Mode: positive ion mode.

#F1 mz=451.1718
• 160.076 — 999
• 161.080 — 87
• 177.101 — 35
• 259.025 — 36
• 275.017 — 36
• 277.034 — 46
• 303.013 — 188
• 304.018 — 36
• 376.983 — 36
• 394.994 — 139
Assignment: Ranked ion formulas (unconfirmed): C21H27N2O9+ 0.18. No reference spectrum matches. Retention time: 26 s.

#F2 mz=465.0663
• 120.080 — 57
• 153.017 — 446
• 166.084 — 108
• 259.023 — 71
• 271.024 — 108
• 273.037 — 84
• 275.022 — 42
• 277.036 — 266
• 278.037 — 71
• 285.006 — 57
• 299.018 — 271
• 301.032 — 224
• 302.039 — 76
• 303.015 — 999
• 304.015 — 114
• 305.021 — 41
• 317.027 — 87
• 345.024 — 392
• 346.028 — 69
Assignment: Tentative composition C20H17O13+. Retention time: 31 s.

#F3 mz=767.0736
• 277.034 — 542 C13H9O7+
• 278.038 — 61
• 303.014 — 999
• 304.017 — 142
Assignment: Tentative composition C34H23O21+. Retention time: 33 s.

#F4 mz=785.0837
• 259.023 — 34
• 277.034 — 999 C13H9O7+
• 278.037 — 151
• 303.013 — 270
• 304.017 — 46
• 345.026 — 33
Assignment: Likely formula C34H24O22 ([M+H]+, ion C34H25O22+). Retention time: 35 s.
Ranked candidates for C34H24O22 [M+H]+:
Pedunculagin, O=C1OCC2OC(O)C3OC(=O)c4cc(O)c(O)c(O)c4-c4c(cc(O)c(O)c4O)C(=O)OC3C2OC(=O)c2cc(O)c(O)c(O)c2-c2c1cc(O)c(O)c2O (30%)
other (70%)

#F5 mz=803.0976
• 277.034 — 999 C13H9O7+
• 278.037 — 140
• 303.013 — 219
• 304.016 — 39
• 345.025 — 30
Assignment: Tentative composition C34H27O23+. Retention time: 36 s.

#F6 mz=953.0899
• 171.064 — 58 C8H11O4+
• 277.034 — 999 C13H9O7+
• 278.036 — 109
• 301.036 — 57
• 303.012 — 298
• 345.025 — 844 C16H9O9+
• 346.027 — 133
• 387.036 — 71
• 409.015 — 55
• 427.031 — 950 C20H11O11+
• 428.035 — 197
• 429.044 — 58 C20H13O11+
• 445.038 — 82 C20H13O12+
• 453.009 — 561
• 454.011 — 112
• 465.068 — 58
• 471.019 — 433 C21H11O13+
• 472.023 — 80
• 573.046 — 59
• 615.063 — 138 C27H19O17+
• 633.075 — 110
• 935.071 — 57
Assignment: [M+H]+ of C41H28O27; a weak lead is O=C(O)c1cc(O)c(O)c(O)c1Oc1cc2c(c(O)c1O)-c1c(cc(O)c(O)c1O)C(=O)OCC1OC(O)C3OC(=O)c4cc(O)c(O)c(O)c4-c4c(cc(O)c(O)c4O)C(=O)OC3C1OC2=O or something close to it. Retention time: 38 s.

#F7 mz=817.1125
• 259.024 — 72 C13H7O6+
• 273.038 — 105
• 276.024 — 161
• 277.034 — 999 C13H9O7+
• 278.035 — 170
• 291.050 — 321 C14H11O7+
• 292.054 — 75
• 303.014 — 585
• 304.015 — 97
• 335.040 — 294 C15H11O9+
• 336.048 — 49
• 799.097 — 33
• 800.091 — 32
Assignment: Likely formula C35H28O23 ([M+H]+, ion C35H29O23+). Retention time: 39 s.

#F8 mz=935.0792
• 153.021 — 66
• 259.020 — 61
• 261.036 — 132
• 277.034 — 584 C13H9O7+
• 278.039 — 79
• 303.013 — 735
• 304.015 — 109
• 345.024 — 223 C16H9O9+
• 346.025 — 65
• 409.020 — 88
• 427.029 — 755 C20H11O11+
• 428.029 — 143
• 445.040 — 211 C20H13O12+
• 446.049 — 66
• 453.010 — 999
• 454.013 — 369
• 455.017 — 83
• 471.019 — 547 C21H11O13+
• 472.021 — 165
• 615.056 — 196
• 616.064 — 97
• 935.085 — 93 C41H27O26+ (precursor)
Assignment: [M+H]+ of C41H26O26; a weak lead is O=C1Oc2cc3c(c(O)c2O)-c2c(cc(O)c(O)c2O)C(=O)OC2C(O)OC4COC(=O)c5cc(c(O)c(O)c5-c5c(cc(O)c(O)c5O)C(=O)OC4C2OC3=O)Oc2c1cc(O)c(O)c2O or something close to it. Retention time: 39 s.

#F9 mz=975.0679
• 261.039 — 30 C13H9O6+
• 277.033 — 413 C13H9O7+
• 278.039 — 91
• 279.037 — 24
• 303.010 — 99 C12H8NaO8+
• 345.028 — 81
• 346.028 — 35
• 399.035 — 24 C19H11O10+
• 427.031 — 182 C20H11O11+
• 428.037 — 74 C20H12O11+•
• 429.028 — 24 C14H14NaO14+
• 445.043 — 37
• 453.011 — 176
• 454.010 — 58
• 471.020 — 136 C21H11O13+
• 472.024 — 62
• 505.054 — 33
• 615.061 — 22 C27H19O17+
• 616.061 — 34
• 655.041 — 27 C25H19O21+
• 673.072 — 27
• 975.072 — 999 C41H28NaO27+ (precursor)
Assignment: Likely formula C41H28O27 ([M+Na]+, ion C41H28NaO27+). Retention time: 47 s.
Ranked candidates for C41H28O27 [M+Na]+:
O=CC1OC(=O)c2cc(O)c(O)c(O)c2-c2c(cc(O)c(O)c2O)C(=O)OC1C1OC(=O)c2cc(O)c(O)c(O)c2-c2c(cc(Oc3c(C(=O)O)cc(O)c(O)c3O)c(O)c2O)C(=O)OCC1O (7%)
O=CC1OC(=O)c2cc(O)c(O)c(O)c2-c2c(cc(O)c(O)c2O)C(=O)OC1C1OC(=O)c2cc(O)c(O)c(O)c2-c2c(cc(O)c(Oc3c(C(=O)O)cc(O)c(O)c3O)c2O)C(=O)OCC1O (5%)
O=C(O)c1cc(O)c(O)c(O)c1Oc1cc2c(c(O)c1O)-c1c(cc(O)c(O)c1O)C(=O)OCC1OC(O)C3OC(=O)c4cc(O)c(O)c(O)c4-c4c(cc(O)c(O)c4O)C(=O)OC3C1OC2=O (4%)
O=COc1cc(O)c(O)c(O)c1Oc1cc2c(c(O)c1O)-c1c(cc(O)c(O)c1O)C(=O)OC1C(COC2=O)OC(O)C2OC(=O)c3cc(O)c(O)c(O)c3-c3c(cc(O)c(O)c3O)C(=O)OC21 (4%)
O=C(O)c1cc(O)c(O)c(O)c1Oc1cc2c(c(O)c1O)-c1c(cc(O)c(O)c1O)C(=O)OC1C(COC2=O)OC(O)C2OC(=O)c3cc(O)c(O)c(O)c3-c3c(cc(O)c(O)c3O)C(=O)OC21 (4%)
other (76%)

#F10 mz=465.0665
• 153.020 — 89
• 215.033 — 37
• 231.029 — 72 C12H7O5+
• 257.006 — 43
• 259.022 — 184
• 260.029 — 57
• 275.017 — 71 C13H7O7+
• 277.034 — 869 C13H9O7+
• 278.036 — 82
• 279.034 — 35
• 285.005 — 85
• 299.018 — 34
• 303.013 — 999
• 304.016 — 268
• 305.016 — 65
Assignment: Tentative composition C20H17O13+. Retention time: 61 s.

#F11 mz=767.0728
• 109.029 — 30
• 277.034 — 571 C13H9O7+
• 278.038 — 77
• 303.014 — 999
• 304.016 — 175
Assignment: Tentative composition C34H23O21+. Class: Tannins. Retention time: 65 s.
Ranked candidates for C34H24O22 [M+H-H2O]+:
Pedunculagin, O=C1OCC2OC(O)C3OC(=O)c4cc(O)c(O)c(O)c4-c4c(cc(O)c(O)c4O)C(=O)OC3C2OC(=O)c2cc(O)c(O)c(O)c2-c2c1cc(O)c(O)c2O (25%)
other (75%)

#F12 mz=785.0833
• 153.017 — 43
• 277.034 — 999 C13H9O7+
• 278.037 — 132
• 303.013 — 382
• 304.019 — 69
• 465.064 — 30
Assignment: Likely formula C34H24O22 ([M+H]+, ion C34H25O22+). Retention time: 66 s.
Ranked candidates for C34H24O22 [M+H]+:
Pedunculagin, O=C1OCC2OC(O)C3OC(=O)c4cc(O)c(O)c(O)c4-c4c(cc(O)c(O)c4O)C(=O)OC3C2OC(=O)c2cc(O)c(O)c(O)c2-c2c1cc(O)c(O)c2O (30%)
other (70%)

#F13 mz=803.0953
• 277.034 — 999 C13H9O7+
• 278.037 — 143
• 303.014 — 173
Assignment: Tentative composition C34H27O23+. Retention time: 70 s.

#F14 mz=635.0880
• 153.018 — 999 C7H5O4+
• 154.021 — 54
• 259.022 — 60
• 277.033 — 874 C13H9O7+
• 278.038 — 131
• 279.039 — 40
• 303.014 — 138
• 427.034 — 85 C13H15O16+
• 453.009 — 68
Assignment: Likely formula C27H22O18 ([M+H]+, ion C27H23O18+). Retention time: 73 s.
Ranked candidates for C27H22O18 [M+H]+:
Corilagin, O=C(OC1OC2COC(=O)c3cc(O)c(O)c(O)c3-c3c(cc(O)c(O)c3O)C(=O)OC(C2O)C1O)c1cc(O)c(O)c(O)c1 (30%)
Strictinin, O=C(OC1OC2COC(=O)c3cc(O)c(O)c(O)c3-c3c(cc(O)c(O)c3O)C(=O)OC2C(O)C1O)c1cc(O)c(O)c(O)c1 (9%)
O=C(OC(C(=O)CO)C1OC(=O)c2cc(O)c(O)c(O)c2-c2c(cc(O)c(O)c2O)C(=O)OCC1O)c1cc(O)c(O)c(O)c1 (3%)
other (58%)

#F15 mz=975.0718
• 261.042 — 36
• 277.034 — 333 C13H9O7+
• 278.038 — 98
• 279.039 — 40
• 303.013 — 106
• 304.017 — 44
• 345.023 — 26 C16H9O9+
• 427.030 — 184 C20H11O11+
• 428.031 — 41
• 429.040 — 29
• 445.041 — 85
• 446.036 — 27
• 447.062 — 26
• 453.010 — 159
• 454.010 — 74
• 471.020 — 152 C21H11O13+
• 472.019 — 81
• 492.995 — 26
• 505.057 — 44
• 615.062 — 33 C27H19O17+
• 707.040 — 45
• 975.072 — 999 C41H28NaO27+ (precursor)
Assignment: Likely formula C41H28O27 ([M+Na]+, ion C41H28NaO27+). Retention time: 78 s.
Ranked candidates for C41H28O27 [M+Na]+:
O=CC1OC(=O)c2cc(O)c(O)c(O)c2-c2c(cc(O)c(O)c2O)C(=O)OC1C1OC(=O)c2cc(O)c(O)c(O)c2-c2c(cc(Oc3c(C(=O)O)cc(O)c(O)c3O)c(O)c2O)C(=O)OCC1O (7%)
O=CC1OC(=O)c2cc(O)c(O)c(O)c2-c2c(cc(O)c(O)c2O)C(=O)OC1C1OC(=O)c2cc(O)c(O)c(O)c2-c2c(cc(O)c(Oc3c(C(=O)O)cc(O)c(O)c3O)c2O)C(=O)OCC1O (5%)
O=C(O)c1cc(O)c(O)c(O)c1Oc1cc2c(c(O)c1O)-c1c(cc(O)c(O)c1O)C(=O)OCC1OC(O)C3OC(=O)c4cc(O)c(O)c(O)c4-c4c(cc(O)c(O)c4O)C(=O)OC3C1OC2=O (4%)
O=COc1cc(O)c(O)c(O)c1Oc1cc2c(c(O)c1O)-c1c(cc(O)c(O)c1O)C(=O)OC1C(COC2=O)OC(O)C2OC(=O)c3cc(O)c(O)c(O)c3-c3c(cc(O)c(O)c3O)C(=O)OC21 (4%)
O=C(O)c1cc(O)c(O)c(O)c1Oc1cc2c(c(O)c1O)-c1c(cc(O)c(O)c1O)C(=O)OC1C(COC2=O)OC(O)C2OC(=O)c3cc(O)c(O)c(O)c3-c3c(cc(O)c(O)c3O)C(=O)OC21 (4%)
other (76%)

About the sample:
Source given for the study: food metagenome
Acquired on: maXis
Sample: extract: ethanol; material: Walnuts; food description: raw walnut; method: C18 RP-UHPLC, positive mode LC-MS/MS, Bruker maXis Impact
Title: GFOP - Food - Plate22 grain complex
MassIVE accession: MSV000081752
